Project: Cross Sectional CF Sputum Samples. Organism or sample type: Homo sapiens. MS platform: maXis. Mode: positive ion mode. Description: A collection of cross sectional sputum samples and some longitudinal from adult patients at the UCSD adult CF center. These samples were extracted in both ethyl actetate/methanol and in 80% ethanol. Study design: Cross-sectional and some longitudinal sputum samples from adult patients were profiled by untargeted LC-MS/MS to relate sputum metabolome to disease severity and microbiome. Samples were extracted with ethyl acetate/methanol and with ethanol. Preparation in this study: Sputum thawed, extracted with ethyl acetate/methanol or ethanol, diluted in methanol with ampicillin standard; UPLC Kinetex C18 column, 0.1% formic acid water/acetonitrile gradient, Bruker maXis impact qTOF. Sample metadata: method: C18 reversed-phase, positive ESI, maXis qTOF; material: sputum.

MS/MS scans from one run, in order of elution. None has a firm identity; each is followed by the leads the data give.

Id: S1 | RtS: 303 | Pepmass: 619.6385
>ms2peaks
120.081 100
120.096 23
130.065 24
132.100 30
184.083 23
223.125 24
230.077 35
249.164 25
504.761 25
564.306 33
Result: Fragments with one fitting formula: 130.065 C9H8N+, 120.081 C8H10N+. Often a marker: 130.065 (indole methylene), 120.081 (phenylalanine immonium); isomers are possible.

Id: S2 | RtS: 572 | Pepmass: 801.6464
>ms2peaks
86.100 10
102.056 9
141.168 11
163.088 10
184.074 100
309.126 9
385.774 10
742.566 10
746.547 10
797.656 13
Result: Best ion formula, uncertain: C45H90N2O7P+.

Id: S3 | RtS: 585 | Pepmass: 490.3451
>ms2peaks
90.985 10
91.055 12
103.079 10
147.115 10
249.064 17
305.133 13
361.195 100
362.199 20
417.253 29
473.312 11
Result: Best ion formula, uncertain: C29H49NO3P+. A better scan would help confirm this.
